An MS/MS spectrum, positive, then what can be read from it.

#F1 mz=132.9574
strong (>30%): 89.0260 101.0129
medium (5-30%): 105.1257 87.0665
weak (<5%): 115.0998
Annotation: Likely inorganic or metal-containing ion. A better scan would help confirm this. Observed at 13.5 min.

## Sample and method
Sample origin: Homo sapiens
Instrument: LTQ Orbitrap Velos (Thermo Scientific)
Preparation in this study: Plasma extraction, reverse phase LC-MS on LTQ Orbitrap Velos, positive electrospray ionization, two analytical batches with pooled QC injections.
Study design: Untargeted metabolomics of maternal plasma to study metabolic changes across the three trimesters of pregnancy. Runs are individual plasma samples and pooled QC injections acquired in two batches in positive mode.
Material: maternal plasma
Study: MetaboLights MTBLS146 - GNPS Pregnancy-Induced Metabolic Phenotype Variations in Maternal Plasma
